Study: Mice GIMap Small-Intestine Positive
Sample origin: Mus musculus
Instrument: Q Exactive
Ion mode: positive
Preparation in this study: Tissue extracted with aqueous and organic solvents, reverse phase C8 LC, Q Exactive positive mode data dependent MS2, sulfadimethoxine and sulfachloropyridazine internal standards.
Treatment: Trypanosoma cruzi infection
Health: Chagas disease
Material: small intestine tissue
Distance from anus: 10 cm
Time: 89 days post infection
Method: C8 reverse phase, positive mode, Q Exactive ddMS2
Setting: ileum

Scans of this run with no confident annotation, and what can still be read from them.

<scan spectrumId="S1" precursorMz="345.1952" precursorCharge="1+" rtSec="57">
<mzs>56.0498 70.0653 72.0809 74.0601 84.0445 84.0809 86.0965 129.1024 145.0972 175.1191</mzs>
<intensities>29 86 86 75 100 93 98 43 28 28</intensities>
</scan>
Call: Ranked ion formulas (unconfirmed): C15H29N4O3S+ (score 0.51, explains 100%). If right, neutral C15H28N4O3S, [M+H]+. Assuming C15H29N4O3S+: main product ions: 175.1191 C6H15N4O2+, 145.0972 C6H13N2O2+, 129.1024 C6H13N2O+, 86.0965 C5H12N+, 84.0809 C5H10N+, 84.0445 C4H6NO+, 74.0601 C3H8NO+, 72.0809 C4H10N+, 70.0653 C4H8N+, 56.0498 C3H6N+. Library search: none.

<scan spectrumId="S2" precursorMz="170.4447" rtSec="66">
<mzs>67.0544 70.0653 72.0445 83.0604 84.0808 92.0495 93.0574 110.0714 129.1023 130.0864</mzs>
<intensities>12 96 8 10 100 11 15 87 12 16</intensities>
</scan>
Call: Formula: undetermined. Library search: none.

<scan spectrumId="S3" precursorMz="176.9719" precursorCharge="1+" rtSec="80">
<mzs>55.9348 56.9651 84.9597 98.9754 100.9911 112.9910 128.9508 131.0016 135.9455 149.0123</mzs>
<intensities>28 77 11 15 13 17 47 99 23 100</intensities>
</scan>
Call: Likely inorganic or metal-containing ion. (p = 0.80)

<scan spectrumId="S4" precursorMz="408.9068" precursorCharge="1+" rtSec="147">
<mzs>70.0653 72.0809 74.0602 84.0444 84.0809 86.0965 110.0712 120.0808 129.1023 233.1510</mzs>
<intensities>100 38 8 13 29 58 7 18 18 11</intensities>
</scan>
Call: Fragments with one fitting formula: 129.1023 C6H13N2O+, 120.0808 C8H10N+, 110.0712 C5H8N3+, 86.0965 C5H12N+, 84.0809 C5H10N+, 84.0444 C4H6NO+, 74.0602 C3H8NO+, 72.0809 C4H10N+, 70.0653 C4H8N+. Commonly read as 120.0808 (phenylalanine immonium), 86.0965 (leucine or isoleucine immonium), 84.0809 (lysine or pipecolate immonium), though other structures fit. Formula: undetermined. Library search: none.

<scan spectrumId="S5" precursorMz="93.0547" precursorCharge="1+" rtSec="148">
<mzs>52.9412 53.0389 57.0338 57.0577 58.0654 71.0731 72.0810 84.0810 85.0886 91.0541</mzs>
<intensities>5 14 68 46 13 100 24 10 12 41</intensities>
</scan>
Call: Losses from the precursor: 2 H2O to 57.0338. Fragments with one fitting formula: 58.0654 C3H8N+. Formula: undetermined. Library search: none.

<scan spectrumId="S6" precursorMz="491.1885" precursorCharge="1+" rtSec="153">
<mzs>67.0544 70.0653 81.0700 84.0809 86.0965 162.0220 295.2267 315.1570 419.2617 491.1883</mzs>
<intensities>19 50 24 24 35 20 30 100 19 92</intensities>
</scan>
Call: Losses from the precursor: C6H8O6 to 315.1570. Fragments with one fitting formula: 86.0965 C5H12N+, 84.0809 C5H10N+, 81.0700 C6H9+, 70.0653 C4H8N+, 67.0544 C5H7+. Commonly read as 86.0965 (leucine or isoleucine immonium), 84.0809 (lysine or pipecolate immonium), 70.0653 (proline immonium), though other structures fit. Formula: undetermined. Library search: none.

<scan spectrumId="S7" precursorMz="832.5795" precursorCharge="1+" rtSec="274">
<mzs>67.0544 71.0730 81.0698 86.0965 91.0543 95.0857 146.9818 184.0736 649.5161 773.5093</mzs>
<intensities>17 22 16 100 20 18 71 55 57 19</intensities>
<label>"C5H7+" "" "C6H9+" "C5H12N+" "C7H7+" "C7H11+" "C2H5NaO4P+" "" "" "C43H75NaO8P+"</label>
</scan>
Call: Best ion formula, uncertain: C46H84NNaO8P+. Likely class: Glycerophospholipids. (p = 0.57)

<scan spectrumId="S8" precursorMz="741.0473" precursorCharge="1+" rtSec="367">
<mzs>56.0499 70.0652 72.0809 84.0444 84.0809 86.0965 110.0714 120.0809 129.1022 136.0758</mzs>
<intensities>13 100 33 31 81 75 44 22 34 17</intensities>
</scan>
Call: Fragments with one fitting formula: 136.0758 C8H10NO+, 129.1022 C6H13N2O+, 120.0809 C8H10N+, 110.0714 C5H8N3+, 86.0965 C5H12N+, 84.0809 C5H10N+, 84.0444 C4H6NO+, 72.0809 C4H10N+, 70.0652 C4H8N+, 56.0499 C3H6N+. Commonly read as 136.0758 (tyrosine immonium), 120.0809 (phenylalanine immonium), 110.0714 (histidine immonium), though other structures fit. Formula: undetermined. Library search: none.
